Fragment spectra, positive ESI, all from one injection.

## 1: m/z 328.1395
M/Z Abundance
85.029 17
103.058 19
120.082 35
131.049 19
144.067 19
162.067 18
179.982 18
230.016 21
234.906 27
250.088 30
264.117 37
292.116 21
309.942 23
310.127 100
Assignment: Ion formula probably C15H22NO7+. Some main peaks are unassigned, so the spectrum may be mixed. It comes off at 2.1 min.

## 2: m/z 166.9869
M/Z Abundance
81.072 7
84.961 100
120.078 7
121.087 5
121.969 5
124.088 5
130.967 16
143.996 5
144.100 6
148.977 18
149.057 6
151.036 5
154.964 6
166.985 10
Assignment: Reads as inorganic or metal-containing ion. Confidence 0.80. It comes off at 2.2 min.

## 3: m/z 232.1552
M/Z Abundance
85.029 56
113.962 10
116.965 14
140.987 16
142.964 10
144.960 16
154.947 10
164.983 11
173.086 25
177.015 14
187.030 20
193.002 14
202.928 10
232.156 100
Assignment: Ion formula probably C11H22NO4+. It comes off at 1.9 min.

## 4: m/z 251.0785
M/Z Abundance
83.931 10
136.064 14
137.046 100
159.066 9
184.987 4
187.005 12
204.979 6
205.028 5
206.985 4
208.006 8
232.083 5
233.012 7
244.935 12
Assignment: Candidate ion formulas, none certain: C8H16N2O5P+ (score 0.11, explains 44%). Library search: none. It comes off at 2.5 min.

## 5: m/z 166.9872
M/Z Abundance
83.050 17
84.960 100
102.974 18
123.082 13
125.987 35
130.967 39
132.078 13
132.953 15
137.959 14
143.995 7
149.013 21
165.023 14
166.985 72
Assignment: Reads as inorganic or metal-containing ion. Confidence 0.80. It comes off at 2.3 min.

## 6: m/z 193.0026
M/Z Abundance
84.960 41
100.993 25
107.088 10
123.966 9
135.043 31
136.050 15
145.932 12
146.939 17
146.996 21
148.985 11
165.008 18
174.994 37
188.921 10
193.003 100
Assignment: Neutral losses: H2O to 174.994, CO to 165.008. Formula: undetermined. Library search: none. It comes off at 2.3 min.

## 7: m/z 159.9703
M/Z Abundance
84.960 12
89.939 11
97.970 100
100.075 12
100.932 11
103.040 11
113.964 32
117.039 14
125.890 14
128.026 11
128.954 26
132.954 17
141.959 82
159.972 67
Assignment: Ion formula probably C4H2NO4S+. It comes off at 1.9 min.

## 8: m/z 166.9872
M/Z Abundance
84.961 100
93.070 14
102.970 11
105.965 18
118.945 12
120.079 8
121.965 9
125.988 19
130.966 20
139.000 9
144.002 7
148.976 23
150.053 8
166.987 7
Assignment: Reads as inorganic or metal-containing ion. Confidence 0.80. It comes off at 2.5 min.

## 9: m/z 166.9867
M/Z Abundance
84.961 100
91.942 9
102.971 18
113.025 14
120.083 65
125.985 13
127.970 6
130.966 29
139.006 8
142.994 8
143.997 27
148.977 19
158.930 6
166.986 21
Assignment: Reads as inorganic or metal-containing ion. Confidence 0.80. It comes off at 1.8 min.

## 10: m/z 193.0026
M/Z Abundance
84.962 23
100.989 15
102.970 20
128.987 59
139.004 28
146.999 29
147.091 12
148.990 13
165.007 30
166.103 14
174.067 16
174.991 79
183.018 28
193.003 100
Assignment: Neutral losses: CH2O2 to 146.999, CH2O2 + H2O to 128.987. Formula: undetermined. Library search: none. It comes off at 2.2 min.

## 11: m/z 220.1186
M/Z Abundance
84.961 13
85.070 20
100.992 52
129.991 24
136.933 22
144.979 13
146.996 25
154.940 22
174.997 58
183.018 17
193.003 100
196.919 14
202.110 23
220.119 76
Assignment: Composition C9H18NO5+; not identified further. This scan alone may not settle the call. Some main peaks are unassigned, so the spectrum may be mixed. It comes off at 2.4 min.

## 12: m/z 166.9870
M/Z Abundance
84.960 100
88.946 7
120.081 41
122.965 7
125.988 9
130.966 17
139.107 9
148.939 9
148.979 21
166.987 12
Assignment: Reads as inorganic or metal-containing ion. Confidence 0.80. It comes off at 2.0 min.

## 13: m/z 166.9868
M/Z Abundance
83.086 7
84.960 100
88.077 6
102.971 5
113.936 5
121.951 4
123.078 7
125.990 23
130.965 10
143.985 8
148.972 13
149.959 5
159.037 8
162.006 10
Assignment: Reads as inorganic or metal-containing ion. Confidence 0.80. It comes off at 2.5 min.

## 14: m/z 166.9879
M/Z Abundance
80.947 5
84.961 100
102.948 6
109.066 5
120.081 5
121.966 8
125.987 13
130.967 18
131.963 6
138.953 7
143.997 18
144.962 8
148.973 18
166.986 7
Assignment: Reads as inorganic or metal-containing ion. Confidence 0.80. It comes off at 2.4 min.

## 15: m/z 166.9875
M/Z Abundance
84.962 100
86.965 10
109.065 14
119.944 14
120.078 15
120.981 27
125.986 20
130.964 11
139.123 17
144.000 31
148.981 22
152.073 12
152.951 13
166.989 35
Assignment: Reads as inorganic or metal-containing ion. Confidence 0.80. It comes off at 2.3 min.

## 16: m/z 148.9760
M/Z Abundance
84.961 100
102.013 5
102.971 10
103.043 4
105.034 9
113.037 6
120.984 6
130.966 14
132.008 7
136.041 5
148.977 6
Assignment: Probably not a sample metabolite as such: iron adduct ion, FeC2H7NO3+. Confidence 0.96. It comes off at 2.3 min.

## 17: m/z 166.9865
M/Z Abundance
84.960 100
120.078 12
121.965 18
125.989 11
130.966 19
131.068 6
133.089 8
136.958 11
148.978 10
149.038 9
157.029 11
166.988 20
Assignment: Reads as inorganic or metal-containing ion. Confidence 0.80. It comes off at 2.4 min.

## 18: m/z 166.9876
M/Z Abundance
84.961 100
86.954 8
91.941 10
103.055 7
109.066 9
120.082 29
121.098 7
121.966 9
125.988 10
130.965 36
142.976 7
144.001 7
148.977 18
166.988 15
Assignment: Reads as inorganic or metal-containing ion. Confidence 0.80. It comes off at 2.0 min.

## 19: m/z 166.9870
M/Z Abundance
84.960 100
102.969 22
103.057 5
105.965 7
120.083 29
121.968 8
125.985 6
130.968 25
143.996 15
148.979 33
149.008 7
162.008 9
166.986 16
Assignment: Reads as inorganic or metal-containing ion. Confidence 0.80. It comes off at 2.3 min.

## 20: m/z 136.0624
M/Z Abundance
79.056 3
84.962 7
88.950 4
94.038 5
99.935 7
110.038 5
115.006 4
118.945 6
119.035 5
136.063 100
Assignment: Ion formula probably C5H6N5+. It comes off at 1.9 min.

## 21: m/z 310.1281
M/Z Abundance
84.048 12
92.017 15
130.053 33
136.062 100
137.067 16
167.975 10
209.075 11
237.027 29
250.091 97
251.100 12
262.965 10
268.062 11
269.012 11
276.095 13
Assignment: Formula: undetermined. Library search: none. It comes off at 2.1 min.

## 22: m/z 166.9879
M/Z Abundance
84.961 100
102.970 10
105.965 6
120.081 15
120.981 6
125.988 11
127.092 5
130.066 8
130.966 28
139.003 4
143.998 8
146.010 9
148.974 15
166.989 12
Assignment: Reads as inorganic or metal-containing ion. Confidence 0.80. It comes off at 2.2 min.

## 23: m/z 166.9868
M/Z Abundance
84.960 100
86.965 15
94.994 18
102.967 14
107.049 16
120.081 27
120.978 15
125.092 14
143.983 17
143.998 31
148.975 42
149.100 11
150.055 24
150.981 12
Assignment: Reads as inorganic or metal-containing ion. This scan alone may not settle the call. Confidence 0.77. It comes off at 2.2 min.

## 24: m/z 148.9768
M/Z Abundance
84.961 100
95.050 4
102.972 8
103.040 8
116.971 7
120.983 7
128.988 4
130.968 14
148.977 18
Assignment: Probably not a sample metabolite as such: iron adduct ion, FeC2H7NO3+. Confidence 0.96. It comes off at 2.3 min.

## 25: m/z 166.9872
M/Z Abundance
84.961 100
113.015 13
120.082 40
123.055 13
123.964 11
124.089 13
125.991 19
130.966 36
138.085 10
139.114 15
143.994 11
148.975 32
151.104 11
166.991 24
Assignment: Reads as inorganic or metal-containing ion. Confidence 0.80. It comes off at 2.2 min.

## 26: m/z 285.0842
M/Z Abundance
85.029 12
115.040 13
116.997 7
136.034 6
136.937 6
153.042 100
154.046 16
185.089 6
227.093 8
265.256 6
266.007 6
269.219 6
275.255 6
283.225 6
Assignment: Ion formula probably C10H13N4O6+. Confidence 0.66. It comes off at 1.8 min.
Peak assignments: 85.029 C4H5O2+; 115.040 C5H7O3+; 153.042 C5H5N4O2+

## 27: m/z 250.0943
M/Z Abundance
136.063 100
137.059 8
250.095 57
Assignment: Composition C10H12N5O3+; not identified further. Confidence 1.00. It comes off at 1.9 min.
Peak assignments: 136.063 C5H6N5+; 250.095 C10H12N5O3+ precursor
Possible structures (probability): Adenosine, Nc1ncnc2c1ncn2C1OC(CO)C(O)C1O as [M+H-H2O]+: 0.30; Nc1ncnc2c1ncn2C1OC(CO)=CC1O as [M+H]+: 0.07; 5-(6-aminopurin-9-yl)-3-hydroxyoxolane-2-carbaldehyde, Nc1ncnc2c1ncn2C1CC(O)C(C=O)O1 as [M+H]+: 0.05; something else: 0.58

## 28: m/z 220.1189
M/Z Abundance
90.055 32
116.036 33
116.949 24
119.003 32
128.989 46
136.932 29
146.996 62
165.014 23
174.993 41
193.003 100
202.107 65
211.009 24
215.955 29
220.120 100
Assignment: Composition C9H18NO5+; not identified further. This scan alone may not settle the call. Some main peaks are unassigned, so the spectrum may be mixed. It comes off at 2.4 min.

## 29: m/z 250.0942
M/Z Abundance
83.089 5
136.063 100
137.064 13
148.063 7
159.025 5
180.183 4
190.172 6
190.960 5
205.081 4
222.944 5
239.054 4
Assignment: Composition C10H12N5O3+; not identified further. This scan alone may not settle the call. Confidence 0.98. It comes off at 1.8 min.
Peak assignments: 136.063 C5H6N5+; 148.063 C6H6N5+
Possible structures (probability): Adenosine, Nc1ncnc2c1ncn2C1OC(CO)C(O)C1O as [M+H-H2O]+: 0.30; Nc1ncnc2c1ncn2C1OC(CO)=CC1O as [M+H]+: 0.06; 5-(6-aminopurin-9-yl)-3-hydroxyoxolane-2-carbaldehyde, Nc1ncnc2c1ncn2C1CC(O)C(C=O)O1 as [M+H]+: 0.04; something else: 0.60

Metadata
Source: Mus musculus
Acquired on: maXis 4G
Material: portal vein blood plasma
Setting: specific-pathogen-free
Dose: undiluted
Extract: methanol
Study: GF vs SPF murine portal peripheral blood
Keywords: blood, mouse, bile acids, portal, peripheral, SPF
